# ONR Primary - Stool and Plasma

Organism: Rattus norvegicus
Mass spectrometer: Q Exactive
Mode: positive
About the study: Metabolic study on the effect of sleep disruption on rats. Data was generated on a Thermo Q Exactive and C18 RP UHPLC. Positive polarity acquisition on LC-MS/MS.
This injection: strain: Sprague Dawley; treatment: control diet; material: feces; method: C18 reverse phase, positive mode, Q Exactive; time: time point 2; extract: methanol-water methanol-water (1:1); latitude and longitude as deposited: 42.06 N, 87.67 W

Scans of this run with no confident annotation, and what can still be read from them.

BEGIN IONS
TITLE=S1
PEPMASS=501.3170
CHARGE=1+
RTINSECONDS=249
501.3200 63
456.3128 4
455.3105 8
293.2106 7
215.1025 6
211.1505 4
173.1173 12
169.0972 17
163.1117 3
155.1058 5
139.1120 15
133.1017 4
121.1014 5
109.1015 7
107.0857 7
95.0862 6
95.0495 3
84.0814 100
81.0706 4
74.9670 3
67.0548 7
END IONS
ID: Fragments with one fitting formula: 173.1173 C9H17O3+, 169.0972 C8H13N2O2+, 139.1120 C9H15O+, 109.1015 C8H13+, 107.0857 C8H11+, 95.0862 C7H11+, 84.0814 C5H10N+, 67.0548 C5H7+. Often a marker: 84.0814 (lysine or pipecolate immonium); isomers are possible.

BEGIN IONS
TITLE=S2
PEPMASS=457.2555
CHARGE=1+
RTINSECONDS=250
457.2565 100 C25H38NaO6+ (precursor)
439.2459 14 C25H36NaO5+ (loss of H2O)
225.1638 5 C17H21+
187.1481 5 C14H19+
173.1330 6 C13H17+
161.1318 4
159.1166 6 C12H15+
157.1011 6 C12H13+
149.0959 6 C10H13O+
147.1163 6 C11H15+
145.1016 5 C11H13+
137.0968 5 C9H13O+
133.1011 9 C10H13+
123.0809 4 C8H11O+
121.1013 8 C9H13+
119.0856 9 C9H11+
109.1017 8 C8H13+
107.0856 7 C8H11+
99.0810 4 C6H11O+
95.0860 7 C7H11+
83.0863 4 C6H11+
81.0707 7 C6H9+
END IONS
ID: Ion formula probably C25H38NaO6+. (p = 0.55)

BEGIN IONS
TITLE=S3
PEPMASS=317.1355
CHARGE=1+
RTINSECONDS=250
317.1364 100 C16H22NaO5+ (precursor)
299.2002 22
299.1251 42 C16H20NaO4+ (loss of H2O)
271.2053 58
253.1949 37
215.1428 27 C15H19O+
211.1476 14
197.1328 20 C15H17+
175.1116 15 C12H15O+
163.1114 15 C11H15O+
159.1168 13 C12H15+
149.0961 17 C10H13O+
147.1170 20 C11H15+
145.1012 13 C11H13+
133.1014 15 C10H13+
123.1169 17 C9H15+
121.1015 17 C9H13+
119.0859 12 C9H11+
109.1016 13 C8H13+
107.0859 18 C8H11+
95.0860 16 C7H11+
81.0705 13 C6H9+
END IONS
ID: C16H22NaO5+; most likely C16H22O5 as [M+Na]+. No structure assigned. (p = 0.78)

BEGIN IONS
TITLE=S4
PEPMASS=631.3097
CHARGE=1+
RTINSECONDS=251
631.3063 4 C33H44N4NaO7+ (precursor)
408.7733 4
330.1504 6
329.1473 100
328.1347 10 C22H18NO2+
327.1685 4
327.1320 10 C16H20N2NaO4+
326.1556 4
326.0588 4
325.1539 28 C17H22N2NaO3+
231.9660 4
208.1933 4
206.0776 4 C6H12N3O5+
205.0702 12
204.0627 26
203.0874 4
202.0836 57
180.1025 11 C10H14NO2+
147.0651 4
146.0572 4
140.0685 4 C5H11NNaO2+
132.0427 17 C6H7NNaO+
END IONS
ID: Ion formula probably C33H44N4NaO7+. (p = 0.51).
Chance of each structure for C33H44N4O7 [M+Na]+: 0.25 CCC1=C(C)C(Cc2[nH]c(Cc3[nH]c(CC4NC(=O)C(C)=C4CCO)c(C)c3CCC(=O)O)c(CCC(=O)O)c2C)NC1=O; 0.75 something else

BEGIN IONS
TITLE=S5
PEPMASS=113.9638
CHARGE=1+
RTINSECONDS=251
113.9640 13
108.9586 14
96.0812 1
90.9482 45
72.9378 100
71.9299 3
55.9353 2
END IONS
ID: Reads as iron adduct ion (FeC2H4NO+). (p = 0.97)

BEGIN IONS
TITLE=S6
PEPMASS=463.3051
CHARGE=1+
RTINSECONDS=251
445.3796 11
445.2916 17
427.2856 19 C27H39O4+ (loss of 2 H2O)
426.2815 13
335.2371 20 C24H31O+
227.1430 14 C16H19O+
209.1329 15 C16H17+
199.1485 15 C15H19+
159.1170 20 C12H15+
149.1330 11 C11H17+
147.1171 18 C11H15+
145.1011 12 C11H13+
135.1167 13 C10H15+
133.1015 11 C10H13+
131.0853 13 C10H11+
121.1015 15 C9H13+
119.0858 12 C9H11+
107.0861 11 C8H11+
95.0861 18 C7H11+
92.0534 19
81.0705 18 C6H9+
75.0270 100
END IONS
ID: Ion formula probably C27H43O6+. This ion alone may not settle the call. (p = 0.84)

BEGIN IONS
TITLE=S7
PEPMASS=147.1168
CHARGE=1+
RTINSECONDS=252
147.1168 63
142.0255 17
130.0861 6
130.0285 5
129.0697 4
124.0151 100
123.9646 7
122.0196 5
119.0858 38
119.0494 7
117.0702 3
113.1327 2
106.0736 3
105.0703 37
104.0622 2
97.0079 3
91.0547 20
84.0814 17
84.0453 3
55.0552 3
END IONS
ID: Precursor loses C2H4 to 119.0858, C3H6 to 105.0703, C4H8 to 91.0547. Fragments with one fitting formula: 119.0858 C9H11+, 105.0703 C8H9+, 91.0547 C7H7+. Often a marker: 91.0547 (benzyl or tropylium); isomers are possible.

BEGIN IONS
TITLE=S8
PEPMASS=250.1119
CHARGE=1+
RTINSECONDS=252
250.1121 47 C11H16N5S+ (precursor)
209.1329 1
195.1178 1
194.0496 13 C7H8N5S+ (loss of C4H8)
183.0539 4
182.0496 100 C6H8N5S+ (loss of C5H8)
165.0227 2
134.0464 4
109.1018 1
107.0860 1
105.0702 2
95.0861 2
81.0705 1
79.0549 1
69.0706 16 C5H9+
END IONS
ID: [M+H]+ of C11H15N5S; best candidate, uncertain: N-(3-methylbut-2-enyl)-2-methylsulfanyl-7H-purin-6-amine, CSc1nc(NCC=C(C)C)c2[nH]cnc2n1. (p = 0.62).
Chance of each structure for C11H15N5S [M+H]+: 0.62 N-(3-methylbut-2-enyl)-2-methylsulfanyl-7H-purin-6-amine, CSc1nc(NCC=C(C)C)c2[nH]cnc2n1; 0.38 something else

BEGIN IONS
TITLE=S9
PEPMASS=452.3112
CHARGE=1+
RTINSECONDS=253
452.3116 100 C24H42N3O5+ (precursor)
406.3054 18
309.1229 12
272.1136 4
267.1130 17
173.1327 6 C13H17+
171.1171 6 C13H15+
159.1180 7 C12H15+
157.1007 7 C12H13+
156.0768 25 C6H10N3O2+
147.1167 5 C11H15+
145.1011 4 C11H13+
127.1114 5 C8H15O+
121.1014 10 C9H13+
110.0717 34 C5H8N3+
109.1013 8 C8H13+
107.0861 6 C8H11+
95.0860 9 C7H11+
83.0861 10 C6H11+
81.0706 10 C6H9+
69.0707 6 C5H9+
57.0708 5 C4H9+
END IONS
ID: Ion formula probably C24H42N3O5+. A better scan would help confirm this. (p = 0.70).
Chance of each structure for C24H41N3O5 [M+H]+: 0.11 O=C(O)CCCCCCCCCCCCCCCCC(=O)NC(Cc1cnc[nH]1)C(=O)O (in silico); 0.89 something else

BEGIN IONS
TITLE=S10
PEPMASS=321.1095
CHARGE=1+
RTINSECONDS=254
321.1096 100 C18H18NaO4+ (precursor)
303.2067 4
277.1950 15
275.2000 7
265.1583 4
257.1899 8
239.1439 12
213.1274 26 C15H17O+
211.1476 4
195.1167 10 C15H15+
185.1327 5 C14H17+
169.1012 16 C13H13+
167.1068 5 C10H15O2+
149.0963 4 C10H13O+
145.1014 4 C11H13+
121.1015 4 C9H13+
119.0858 5 C9H11+
107.0858 5 C8H11+
95.0860 8 C7H11+
93.0704 4 C7H9+
81.0704 5 C6H9+
79.0549 3 C6H7+
END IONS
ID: C18H18NaO4+; most likely C18H18O4 as [M+Na]+. No structure assigned. A better scan would help confirm this. (p = 0.76).
Chance of each structure for C18H18O4 [M+Na]+: 0.35 metochalcone, COc1ccc(C=CC(=O)c2ccc(OC)cc2OC)cc1; 0.05 5,7-dimethoxy-8-methyl-2-phenyl-2,3-dihydrochromen-4-one, COc1cc(OC)c2c(c1C)OC(c1ccccc1)CC2=O; 0.60 something else

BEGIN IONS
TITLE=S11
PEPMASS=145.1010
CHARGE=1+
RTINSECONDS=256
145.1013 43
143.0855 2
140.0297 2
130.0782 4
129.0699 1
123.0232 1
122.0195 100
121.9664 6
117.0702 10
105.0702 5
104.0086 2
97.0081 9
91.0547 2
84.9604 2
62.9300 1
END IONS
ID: The ion is C11H13+. Some main peaks are unassigned, so the spectrum may be mixed.

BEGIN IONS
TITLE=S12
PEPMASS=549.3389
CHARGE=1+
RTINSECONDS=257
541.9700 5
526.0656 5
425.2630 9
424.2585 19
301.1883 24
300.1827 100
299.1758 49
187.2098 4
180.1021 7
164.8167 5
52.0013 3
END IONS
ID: Unassigned.

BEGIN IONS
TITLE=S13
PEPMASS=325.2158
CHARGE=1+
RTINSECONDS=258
325.2157 100 C22H29O2+ (precursor)
307.2419 20
307.2060 17 C22H27O+ (loss of H2O)
297.2218 18 C21H29O+ (loss of CO)
279.2113 14 C21H27+ (loss of CH2O2)
267.1743 19 C19H23O+ (loss of C3H6O)
251.1789 44
249.1632 14
237.1653 11
197.1329 13 C15H17+
185.1329 11 C14H17+
180.1026 41
173.1323 17 C13H17+
159.1173 19 C12H15+
157.1014 18 C12H13+
147.1171 18 C11H15+
145.1012 19 C11H13+
119.0858 16 C9H11+
107.0861 13 C8H11+
105.0704 15 C8H9+
95.0862 16 C7H11+
81.0704 15 C6H9+
END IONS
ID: The ion is C22H29O2+. (p = 1.00)

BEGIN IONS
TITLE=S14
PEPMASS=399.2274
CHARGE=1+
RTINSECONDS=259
381.2777 6
364.2458 5
293.1863 31 C16H25N2O3+
275.1742 11
274.1446 12 C16H20NO3+
169.1048 5
168.1019 100 C9H14NO2+
159.1163 6 C12H15+
150.0916 14 C9H12NO+
147.1169 5 C11H15+
133.1014 5 C10H13+
125.0960 5 C8H13O+
121.1014 5 C9H13+
119.0859 6 C9H11+
109.1015 7 C8H13+
108.0811 16 C7H10N+
107.0859 5 C8H11+
107.0495 30 C7H7O+
95.0859 7 C7H11+
93.0703 7 C7H9+
83.0860 7 C6H11+
81.0705 10 C6H9+
END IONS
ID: C23H31N2O4+; most likely C23H30N2O4 as [M+H]+. No structure assigned. (p = 0.81)

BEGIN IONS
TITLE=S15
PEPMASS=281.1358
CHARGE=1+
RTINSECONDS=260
281.1371 100 C13H22NaO5+ (precursor)
263.1090 8
235.1475 5
169.1029 4
162.0911 7
133.0650 55 C9H9O+
121.1015 5 C9H13+
109.1012 5 C8H13+
107.0496 6 C7H7O+
105.0703 6 C8H9+
104.1016 4
95.0862 8 C7H11+
83.0860 4 C6H11+
81.0705 7 C6H9+
67.0549 4 C5H7+
57.0702 3 C4H9+
56.9656 4
END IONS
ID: Ion formula probably C13H22NaO5+. This ion alone may not settle the call. (p = 0.83)

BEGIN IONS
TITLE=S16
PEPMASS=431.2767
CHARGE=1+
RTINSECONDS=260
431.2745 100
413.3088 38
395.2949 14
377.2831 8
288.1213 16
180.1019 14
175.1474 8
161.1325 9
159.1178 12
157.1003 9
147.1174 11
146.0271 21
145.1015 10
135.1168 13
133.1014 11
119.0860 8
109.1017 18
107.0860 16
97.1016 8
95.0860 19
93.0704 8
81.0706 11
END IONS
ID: Fragments with one fitting formula: 161.1325 C12H17+, 159.1178 C12H15+, 147.1174 C11H15+, 145.1015 C11H13+, 135.1168 C10H15+, 133.1014 C10H13+, 119.0860 C9H11+, 109.1017 C8H13+, 107.0860 C8H11+, 97.1016 C7H13+, 95.0860 C7H11+, 93.0704 C7H9+, 81.0706 C6H9+.

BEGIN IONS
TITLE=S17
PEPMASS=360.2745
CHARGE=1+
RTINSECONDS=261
360.2753 20 C19H38NO5+ (precursor)
343.2265 4
341.2487 5
325.2173 4
297.2210 6
279.2114 4
246.1703 6 C12H24NO4+
228.1592 4
193.1226 4 C12H17O2+
187.1330 20 C10H19O3+
173.1176 20 C9H17O3+
160.1332 12 C8H18NO2+
157.1012 4
155.1069 9 C9H15O2+
142.1225 9 C8H16NO+
133.1013 5 C10H13+
109.1017 7 C8H13+
95.0859 5 C7H11+
83.0864 4 C6H11+
81.0706 5 C6H9+
67.0549 4
60.0452 100 C2H6NO+
END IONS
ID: C19H38NO5+; most likely C19H37NO5 as [M+H]+. No structure assigned. (p = 0.82)

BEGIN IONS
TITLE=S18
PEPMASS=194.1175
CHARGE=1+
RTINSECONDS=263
194.1178 100 C11H16NO2+ (precursor)
181.0880 7
180.0937 2
179.0849 2
172.0822 3
165.0703 2
148.1198 3
147.1167 8
138.0661 2
135.1170 6 C10H15+ (loss of CHNO2)
135.0442 53 C8H7O2+ (loss of C3H9N)
134.1050 2
133.1017 4 C10H13+ (loss of CH3NO2)
119.0857 4 C9H11+ (loss of C2H5NO2)
107.0861 2 C8H11+ (loss of C3H5NO2)
107.0497 3 C7H7O+ (loss of C4H9NO)
105.0705 3 C8H9+ (loss of C3H7NO2)
95.0859 2
93.0701 3 C7H9+
81.0704 3 C6H9+
58.0660 18 C3H8N+
56.9657 9
END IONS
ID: C11H16NO2+; most likely C11H15NO2 as [M+H]+. No structure assigned. (p = 0.87)

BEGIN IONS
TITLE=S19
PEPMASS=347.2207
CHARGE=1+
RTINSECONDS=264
347.2219 100 C21H31O4+ (precursor)
329.2111 21 C21H29O3+ (loss of H2O)
329.1738 7
311.2012 13 C21H27O2+ (loss of 2 H2O)
301.1799 37 C19H25O3+ (loss of C2H6O)
283.2048 7
283.1690 14 C19H23O2+ (loss of C2H8O2)
282.2429 8
265.1408 12
264.2316 7
258.0645 19
255.1743 14 C18H23O+ (loss of C3H8O3)
240.0543 27
237.1640 11 C18H21+
180.1015 17
159.1167 12 C12H15+
135.1171 8 C10H15+
121.1014 10 C9H13+
107.0856 12 C8H11+
95.0860 9 C7H11+
93.0705 11 C7H9+
81.0706 8 C6H9+
END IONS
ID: The ion is C21H31O4+. (p = 0.93).
Chance of each structure: 0.30 Tetrahydrocortisone, CC12CCC(O)CC1CCC1C2C(=O)CC2(C)C1CCC2(O)C(=O)CO as [M+H-H2O]+; 0.04 CC12CC(=O)C3C(CCC4CC(O)CCC43C)C1CCC2C(=O)C=O as [M+H]+ (in silico); 0.03 CC12CC(=O)C3C(CCC4CC(O)CCC43C)C1CC=C2CC(=O)O as [M+H]+; 0.63 something else

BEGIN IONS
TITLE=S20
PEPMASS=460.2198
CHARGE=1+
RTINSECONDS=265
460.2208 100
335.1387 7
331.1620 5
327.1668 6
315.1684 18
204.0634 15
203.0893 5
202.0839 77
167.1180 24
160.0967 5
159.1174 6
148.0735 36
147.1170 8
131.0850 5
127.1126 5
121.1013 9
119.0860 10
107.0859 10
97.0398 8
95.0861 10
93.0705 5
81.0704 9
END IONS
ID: Fragments with one fitting formula: 167.1180 C9H15N2O+, 160.0967 C7H14NO3+, 159.1174 C12H15+, 147.1170 C11H15+, 121.1013 C9H13+, 119.0860 C9H11+, 107.0859 C8H11+, 97.0398 C4H5N2O+, 95.0861 C7H11+, 93.0705 C7H9+, 81.0704 C6H9+.

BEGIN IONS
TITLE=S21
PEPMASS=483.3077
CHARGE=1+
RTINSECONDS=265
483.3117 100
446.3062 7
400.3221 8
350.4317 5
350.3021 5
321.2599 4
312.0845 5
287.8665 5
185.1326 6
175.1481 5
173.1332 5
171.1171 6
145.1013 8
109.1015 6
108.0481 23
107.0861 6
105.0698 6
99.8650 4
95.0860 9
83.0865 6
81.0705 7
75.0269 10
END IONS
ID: The ion is C28H44NaO5+. This ion alone may not settle the call.

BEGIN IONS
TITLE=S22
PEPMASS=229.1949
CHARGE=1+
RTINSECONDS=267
229.1950 100 C17H25+ (precursor)
212.1161 5
211.1116 69
201.1652 5
196.0882 8
193.1014 9
183.1172 10
173.1332 30 C13H17+ (loss of C4H8)
169.1044 13
159.1165 26 C12H15+ (loss of C5H10)
147.1171 32 C11H15+ (loss of C6H10)
145.1012 8 C11H13+ (loss of C6H12)
135.1170 12 C10H15+ (loss of C7H10)
133.1012 15 C10H13+ (loss of C7H12)
131.0856 8 C10H11+ (loss of C7H14)
121.1012 8 C9H13+
119.0860 10 C9H11+
109.1017 9 C8H13+
105.0703 14 C8H9+
95.0860 16 C7H11+
93.0709 6 C7H9+
81.0706 18 C6H9+
END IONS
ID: The ion is C17H25+. (p = 0.99)
